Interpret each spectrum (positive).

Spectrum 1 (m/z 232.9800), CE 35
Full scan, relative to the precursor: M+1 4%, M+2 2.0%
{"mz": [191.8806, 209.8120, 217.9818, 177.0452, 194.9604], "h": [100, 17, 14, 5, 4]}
Likely inorganic or metal-containing ion. This scan alone may not settle the call. Confidence 0.78. Eluted at 9.3 min.

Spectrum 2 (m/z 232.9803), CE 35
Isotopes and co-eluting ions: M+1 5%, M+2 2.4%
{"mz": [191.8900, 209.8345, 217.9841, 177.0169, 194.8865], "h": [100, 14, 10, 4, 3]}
Likely inorganic or metal-containing ion. This scan alone may not settle the call. Confidence 0.78. Eluted at 9.3 min.

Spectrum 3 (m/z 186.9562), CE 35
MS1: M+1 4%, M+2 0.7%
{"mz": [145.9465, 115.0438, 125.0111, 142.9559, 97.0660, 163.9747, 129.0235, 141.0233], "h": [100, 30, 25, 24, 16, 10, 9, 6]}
Likely inorganic or metal-containing ion. This scan alone may not settle the call. Confidence 0.78. Eluted at 9.2 min.

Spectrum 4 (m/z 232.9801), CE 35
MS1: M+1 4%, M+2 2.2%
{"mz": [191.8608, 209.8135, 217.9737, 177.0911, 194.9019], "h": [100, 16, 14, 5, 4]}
Likely inorganic or metal-containing ion. This scan alone may not settle the call. Confidence 0.78. Eluted at 9.3 min.

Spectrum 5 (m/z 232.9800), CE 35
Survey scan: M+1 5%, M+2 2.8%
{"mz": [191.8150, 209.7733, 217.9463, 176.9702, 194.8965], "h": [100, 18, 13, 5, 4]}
Likely inorganic or metal-containing ion. This scan alone may not settle the call. Confidence 0.78. Eluted at 9.3 min.

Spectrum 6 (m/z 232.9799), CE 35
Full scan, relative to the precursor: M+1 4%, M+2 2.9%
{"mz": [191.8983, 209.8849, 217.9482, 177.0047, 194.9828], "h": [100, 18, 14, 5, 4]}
Likely inorganic or metal-containing ion. Confidence 0.65. Eluted at 9.4 min.

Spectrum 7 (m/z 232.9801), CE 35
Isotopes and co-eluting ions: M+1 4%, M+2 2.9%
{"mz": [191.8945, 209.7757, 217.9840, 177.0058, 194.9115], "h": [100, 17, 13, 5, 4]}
Likely inorganic or metal-containing ion. Confidence 0.80. Eluted at 9.5 min.

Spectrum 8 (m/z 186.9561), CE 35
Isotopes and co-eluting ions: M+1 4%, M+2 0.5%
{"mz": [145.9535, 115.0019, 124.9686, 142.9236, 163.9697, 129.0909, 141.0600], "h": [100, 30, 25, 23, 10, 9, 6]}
Likely inorganic or metal-containing ion. This scan alone may not settle the call. Confidence 0.78. Eluted at 9.5 min.

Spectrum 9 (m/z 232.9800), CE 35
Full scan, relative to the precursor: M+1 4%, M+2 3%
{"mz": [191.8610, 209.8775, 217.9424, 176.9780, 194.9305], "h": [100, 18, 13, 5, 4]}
Likely inorganic or metal-containing ion. This scan alone may not settle the call. Confidence 0.78. Eluted at 9.4 min.

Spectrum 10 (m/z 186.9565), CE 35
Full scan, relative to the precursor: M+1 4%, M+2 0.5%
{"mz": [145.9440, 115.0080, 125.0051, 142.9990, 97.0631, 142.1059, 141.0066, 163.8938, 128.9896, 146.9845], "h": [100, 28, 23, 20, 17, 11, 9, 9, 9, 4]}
Likely inorganic or metal-containing ion. This scan alone may not settle the call. Confidence 0.78. Eluted at 9.5 min.

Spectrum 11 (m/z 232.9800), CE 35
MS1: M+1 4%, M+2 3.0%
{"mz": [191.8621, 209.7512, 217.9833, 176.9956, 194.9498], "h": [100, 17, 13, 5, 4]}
Likely inorganic or metal-containing ion. Confidence 0.80. Eluted at 9.5 min.

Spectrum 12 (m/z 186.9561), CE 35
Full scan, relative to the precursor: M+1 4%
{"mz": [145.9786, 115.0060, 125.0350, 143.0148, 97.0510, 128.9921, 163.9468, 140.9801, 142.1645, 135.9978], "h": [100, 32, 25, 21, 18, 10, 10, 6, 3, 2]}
Likely inorganic or metal-containing ion. This scan alone may not settle the call. Confidence 0.78. Eluted at 9.5 min.

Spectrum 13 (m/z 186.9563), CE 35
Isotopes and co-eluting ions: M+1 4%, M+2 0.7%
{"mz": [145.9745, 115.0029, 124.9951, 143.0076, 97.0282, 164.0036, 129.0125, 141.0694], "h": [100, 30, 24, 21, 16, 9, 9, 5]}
Likely inorganic or metal-containing ion. This scan alone may not settle the call. Confidence 0.78. Eluted at 9.2 min.

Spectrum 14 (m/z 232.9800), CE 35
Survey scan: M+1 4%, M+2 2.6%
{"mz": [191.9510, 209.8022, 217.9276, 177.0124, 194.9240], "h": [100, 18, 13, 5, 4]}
Likely inorganic or metal-containing ion. Confidence 0.80. Eluted at 9.4 min.

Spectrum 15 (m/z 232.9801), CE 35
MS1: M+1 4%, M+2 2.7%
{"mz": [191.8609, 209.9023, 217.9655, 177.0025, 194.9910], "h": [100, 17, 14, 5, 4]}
Likely inorganic or metal-containing ion. Confidence 0.65. Eluted at 9.2 min.

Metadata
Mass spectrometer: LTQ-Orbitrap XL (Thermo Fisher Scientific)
Sample metadata: a blank or control run
Data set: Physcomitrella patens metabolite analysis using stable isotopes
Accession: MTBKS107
